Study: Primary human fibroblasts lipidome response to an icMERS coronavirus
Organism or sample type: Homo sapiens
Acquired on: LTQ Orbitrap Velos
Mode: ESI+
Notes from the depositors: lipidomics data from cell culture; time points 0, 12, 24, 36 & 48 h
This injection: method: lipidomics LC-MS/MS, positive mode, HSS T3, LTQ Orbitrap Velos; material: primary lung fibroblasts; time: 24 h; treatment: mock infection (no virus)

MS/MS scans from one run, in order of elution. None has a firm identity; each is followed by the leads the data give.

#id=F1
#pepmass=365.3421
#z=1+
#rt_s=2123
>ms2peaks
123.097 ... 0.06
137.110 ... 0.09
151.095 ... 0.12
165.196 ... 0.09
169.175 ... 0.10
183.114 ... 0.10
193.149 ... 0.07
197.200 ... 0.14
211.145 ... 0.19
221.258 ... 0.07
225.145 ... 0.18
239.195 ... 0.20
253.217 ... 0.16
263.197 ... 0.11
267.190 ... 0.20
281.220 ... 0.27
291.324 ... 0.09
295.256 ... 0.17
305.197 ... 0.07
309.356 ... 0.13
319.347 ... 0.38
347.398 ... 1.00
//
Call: The ion is C24H45O2+. This scan alone may not settle the call. Some main peaks are unassigned, so the spectrum may be mixed.

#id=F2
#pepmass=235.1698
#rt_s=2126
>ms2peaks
71.079 ... 0.03
118.078 ... 1.00 C9H10+•
119.086 ... 0.02
132.136 ... 0.06
163.200 ... 0.07
165.208 ... 0.08
177.193 ... 0.04
179.155 ... 0.13
193.179 ... 0.03
199.123 ... 0.02
217.182 ... 0.12
//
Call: Likely formula C15H22O2 ([M+H]+, ion C15H23O2+).
Structure candidates for C15H22O2 [M+H]+, most likely first: CC(C)=CC(=O)C=C(C)C1(O)CC=C(C)CC1, p=0.10; none of these, p=0.90

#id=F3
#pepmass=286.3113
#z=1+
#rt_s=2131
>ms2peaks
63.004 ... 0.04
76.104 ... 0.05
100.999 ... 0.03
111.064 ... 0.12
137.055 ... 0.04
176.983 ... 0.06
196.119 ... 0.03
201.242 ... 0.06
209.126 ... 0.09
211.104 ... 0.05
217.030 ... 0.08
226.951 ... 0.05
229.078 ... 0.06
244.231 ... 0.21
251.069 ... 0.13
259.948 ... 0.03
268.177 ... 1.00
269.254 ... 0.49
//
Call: Ion formula probably C18H40NO+. This scan alone may not settle the call. Some main peaks are unassigned, so the spectrum may be mixed.

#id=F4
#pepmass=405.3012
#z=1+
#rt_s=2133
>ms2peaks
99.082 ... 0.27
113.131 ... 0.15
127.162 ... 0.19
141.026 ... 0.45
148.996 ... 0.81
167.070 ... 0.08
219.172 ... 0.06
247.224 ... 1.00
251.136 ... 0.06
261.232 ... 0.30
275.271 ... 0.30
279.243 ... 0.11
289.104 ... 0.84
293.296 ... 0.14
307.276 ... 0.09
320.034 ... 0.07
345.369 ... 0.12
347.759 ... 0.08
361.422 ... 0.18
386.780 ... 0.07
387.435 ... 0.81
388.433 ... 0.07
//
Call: Ion formula probably C25H41O4+. This scan alone may not settle the call. Some main peaks are unassigned, so the spectrum may be mixed.

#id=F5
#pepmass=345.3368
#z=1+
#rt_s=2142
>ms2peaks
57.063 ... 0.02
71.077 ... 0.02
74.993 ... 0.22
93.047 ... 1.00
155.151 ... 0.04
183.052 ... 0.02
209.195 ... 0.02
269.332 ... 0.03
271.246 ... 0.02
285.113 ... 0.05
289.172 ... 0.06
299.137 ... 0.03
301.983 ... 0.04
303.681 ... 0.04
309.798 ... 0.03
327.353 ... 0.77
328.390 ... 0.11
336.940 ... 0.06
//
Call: Ion formula probably C21H45O3+. Some main peaks are unassigned, so the spectrum may be mixed.

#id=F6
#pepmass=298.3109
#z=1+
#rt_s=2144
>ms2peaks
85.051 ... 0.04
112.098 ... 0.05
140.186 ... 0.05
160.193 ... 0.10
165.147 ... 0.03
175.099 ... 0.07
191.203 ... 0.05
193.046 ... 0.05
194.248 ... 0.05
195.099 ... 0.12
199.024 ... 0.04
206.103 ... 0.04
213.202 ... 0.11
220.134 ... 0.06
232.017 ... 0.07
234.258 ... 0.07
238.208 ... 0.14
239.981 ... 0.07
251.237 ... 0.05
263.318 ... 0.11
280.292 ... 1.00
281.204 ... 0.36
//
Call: Ion formula probably C19H40NO+. Some main peaks are unassigned, so the spectrum may be mixed.

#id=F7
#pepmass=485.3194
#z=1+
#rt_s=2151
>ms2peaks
373.193 ... 0.14 C22H30O3P+
429.256 ... 1.00 C26H38O3P+
485.319 ... 0.16 precursor
//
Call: Ion formula probably C30H46O3P+. Likely class: Benzene and substituted derivatives.

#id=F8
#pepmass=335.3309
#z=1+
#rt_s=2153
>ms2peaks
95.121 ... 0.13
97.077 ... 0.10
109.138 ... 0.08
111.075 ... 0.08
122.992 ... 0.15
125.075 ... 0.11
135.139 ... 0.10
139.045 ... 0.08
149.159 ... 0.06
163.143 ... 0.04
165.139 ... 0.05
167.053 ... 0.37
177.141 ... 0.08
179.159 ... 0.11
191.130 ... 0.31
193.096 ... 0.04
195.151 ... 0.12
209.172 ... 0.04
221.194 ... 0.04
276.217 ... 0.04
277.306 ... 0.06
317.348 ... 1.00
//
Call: The ion is C23H43O+. This scan alone may not settle the call. Some main peaks are unassigned, so the spectrum may be mixed.
